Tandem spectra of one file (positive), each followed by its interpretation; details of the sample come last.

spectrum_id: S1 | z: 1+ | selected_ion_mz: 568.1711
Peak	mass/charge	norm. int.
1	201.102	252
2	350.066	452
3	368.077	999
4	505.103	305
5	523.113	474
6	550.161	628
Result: Not annotated. It comes off at 3432 s.

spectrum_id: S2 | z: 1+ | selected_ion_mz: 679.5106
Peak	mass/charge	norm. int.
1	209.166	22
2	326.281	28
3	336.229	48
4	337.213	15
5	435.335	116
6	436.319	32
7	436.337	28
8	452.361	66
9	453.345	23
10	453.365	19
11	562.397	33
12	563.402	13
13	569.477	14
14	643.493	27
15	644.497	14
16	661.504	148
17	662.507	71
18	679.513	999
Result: Not annotated. It comes off at 3521 s.

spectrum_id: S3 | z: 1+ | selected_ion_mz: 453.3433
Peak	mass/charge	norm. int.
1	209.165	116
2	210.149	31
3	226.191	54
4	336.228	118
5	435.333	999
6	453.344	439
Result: No confident match or formula. It comes off at 3407 s.

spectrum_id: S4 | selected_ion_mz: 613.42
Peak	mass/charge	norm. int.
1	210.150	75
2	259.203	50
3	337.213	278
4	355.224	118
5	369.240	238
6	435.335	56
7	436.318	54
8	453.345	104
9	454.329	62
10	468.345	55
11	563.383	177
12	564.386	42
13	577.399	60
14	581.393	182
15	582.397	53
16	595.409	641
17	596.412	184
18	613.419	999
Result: No annotation. It comes off at 3600 s.

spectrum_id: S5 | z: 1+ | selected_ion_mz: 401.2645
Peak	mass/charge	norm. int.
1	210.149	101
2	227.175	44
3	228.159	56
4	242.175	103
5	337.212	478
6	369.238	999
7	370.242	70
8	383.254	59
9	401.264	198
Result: No annotation. It comes off at 3535 s.

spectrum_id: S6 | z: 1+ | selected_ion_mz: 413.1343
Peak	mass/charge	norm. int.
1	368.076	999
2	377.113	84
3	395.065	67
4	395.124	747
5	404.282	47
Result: Not annotated. It comes off at 3478 s.

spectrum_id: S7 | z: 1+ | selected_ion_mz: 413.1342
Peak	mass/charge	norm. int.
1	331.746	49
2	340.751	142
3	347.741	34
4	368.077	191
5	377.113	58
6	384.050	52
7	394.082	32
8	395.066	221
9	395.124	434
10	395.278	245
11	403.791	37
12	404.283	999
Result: Unassigned. It comes off at 3544 s.

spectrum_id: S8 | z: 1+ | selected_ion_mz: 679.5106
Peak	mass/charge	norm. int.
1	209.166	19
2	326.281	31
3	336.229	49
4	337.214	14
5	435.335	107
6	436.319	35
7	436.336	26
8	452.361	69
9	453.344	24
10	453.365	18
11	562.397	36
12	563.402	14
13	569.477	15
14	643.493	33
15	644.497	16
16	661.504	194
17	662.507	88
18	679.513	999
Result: Unknown. It comes off at 3454 s.

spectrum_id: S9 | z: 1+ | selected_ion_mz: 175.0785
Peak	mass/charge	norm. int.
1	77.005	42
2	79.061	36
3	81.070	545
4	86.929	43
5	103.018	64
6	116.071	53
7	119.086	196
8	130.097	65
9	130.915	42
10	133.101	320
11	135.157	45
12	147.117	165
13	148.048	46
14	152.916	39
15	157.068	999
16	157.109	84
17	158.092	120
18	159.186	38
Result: Small ions: 81.070 C6H9+. It comes off at 3608 s.

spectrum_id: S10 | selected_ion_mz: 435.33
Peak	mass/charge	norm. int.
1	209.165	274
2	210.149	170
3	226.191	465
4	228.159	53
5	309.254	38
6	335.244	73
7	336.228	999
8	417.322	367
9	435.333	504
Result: No annotation. It comes off at 3433 s.

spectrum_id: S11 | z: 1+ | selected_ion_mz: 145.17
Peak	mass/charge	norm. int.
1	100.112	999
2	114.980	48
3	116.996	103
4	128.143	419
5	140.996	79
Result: Small ions: 128.143 C8H18N+, 100.112 C6H14N+. It comes off at 3491 s.

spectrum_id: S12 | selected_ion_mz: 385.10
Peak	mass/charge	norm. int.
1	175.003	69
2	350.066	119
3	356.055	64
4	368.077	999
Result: Not annotated. It comes off at 3610 s.

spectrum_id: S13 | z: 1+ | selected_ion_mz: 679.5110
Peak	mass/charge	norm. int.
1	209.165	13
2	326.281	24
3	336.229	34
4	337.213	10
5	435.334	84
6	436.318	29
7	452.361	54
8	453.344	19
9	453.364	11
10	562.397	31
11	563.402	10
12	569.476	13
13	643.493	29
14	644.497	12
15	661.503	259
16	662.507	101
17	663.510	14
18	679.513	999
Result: Unassigned. It comes off at 3605 s.

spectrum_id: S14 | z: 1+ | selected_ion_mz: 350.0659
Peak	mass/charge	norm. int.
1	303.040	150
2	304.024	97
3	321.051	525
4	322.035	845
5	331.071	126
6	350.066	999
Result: No annotation. It comes off at 3445 s.

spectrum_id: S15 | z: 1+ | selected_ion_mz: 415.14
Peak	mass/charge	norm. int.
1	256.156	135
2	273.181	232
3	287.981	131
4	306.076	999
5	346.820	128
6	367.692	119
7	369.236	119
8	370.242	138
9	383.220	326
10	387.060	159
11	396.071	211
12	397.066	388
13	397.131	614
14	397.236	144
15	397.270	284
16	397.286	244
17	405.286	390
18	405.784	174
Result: Not annotated. It comes off at 3611 s.

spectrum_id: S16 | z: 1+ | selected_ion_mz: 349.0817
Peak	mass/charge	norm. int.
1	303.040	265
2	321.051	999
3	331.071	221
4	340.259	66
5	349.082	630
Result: Unassigned. It comes off at 3490 s.

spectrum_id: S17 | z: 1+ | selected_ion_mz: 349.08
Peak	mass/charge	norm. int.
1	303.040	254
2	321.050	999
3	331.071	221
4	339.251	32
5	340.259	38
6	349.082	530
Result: No confident match or formula. It comes off at 3426 s.

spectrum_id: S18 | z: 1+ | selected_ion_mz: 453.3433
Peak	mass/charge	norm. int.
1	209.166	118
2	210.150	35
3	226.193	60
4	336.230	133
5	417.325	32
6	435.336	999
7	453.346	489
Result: Unassigned. It comes off at 3470 s.

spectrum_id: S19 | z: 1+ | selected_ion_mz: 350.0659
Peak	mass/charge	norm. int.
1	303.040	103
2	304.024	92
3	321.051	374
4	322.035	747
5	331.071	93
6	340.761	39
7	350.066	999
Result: No confident match or formula. It comes off at 3494 s.

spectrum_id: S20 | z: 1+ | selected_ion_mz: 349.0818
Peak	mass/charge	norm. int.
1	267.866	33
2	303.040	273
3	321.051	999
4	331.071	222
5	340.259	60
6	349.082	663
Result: No annotation. It comes off at 3562 s.

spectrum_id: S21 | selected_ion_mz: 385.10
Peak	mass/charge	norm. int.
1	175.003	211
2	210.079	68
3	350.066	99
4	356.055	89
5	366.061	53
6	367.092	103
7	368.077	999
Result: Unknown. It comes off at 3417 s.

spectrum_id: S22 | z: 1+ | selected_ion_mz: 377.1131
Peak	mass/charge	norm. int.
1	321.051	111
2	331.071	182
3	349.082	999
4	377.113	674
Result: No annotation. It comes off at 3469 s.

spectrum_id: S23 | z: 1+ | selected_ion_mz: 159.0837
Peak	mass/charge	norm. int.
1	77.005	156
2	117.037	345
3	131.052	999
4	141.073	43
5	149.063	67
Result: No confident match or formula. It comes off at 3607 s.

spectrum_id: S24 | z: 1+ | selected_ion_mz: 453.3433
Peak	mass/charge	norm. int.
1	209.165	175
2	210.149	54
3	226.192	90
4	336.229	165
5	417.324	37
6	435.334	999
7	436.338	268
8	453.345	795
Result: No confident match or formula. It comes off at 3621 s.

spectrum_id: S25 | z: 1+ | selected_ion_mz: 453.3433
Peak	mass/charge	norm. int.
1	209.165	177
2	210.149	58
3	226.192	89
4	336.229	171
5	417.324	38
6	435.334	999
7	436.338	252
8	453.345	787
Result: No confident match or formula. It comes off at 3589 s.

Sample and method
Source given for the study: environmental samples
Mass spectrometer: LTQ Orbitrap Velos Pro
Time: day 14
Treatment: DBNPA biocide
Material: stream water
Setting: Alex Branch stream
Microcosm type: abiotic
Health: hydraulic fracturing impacted
Project: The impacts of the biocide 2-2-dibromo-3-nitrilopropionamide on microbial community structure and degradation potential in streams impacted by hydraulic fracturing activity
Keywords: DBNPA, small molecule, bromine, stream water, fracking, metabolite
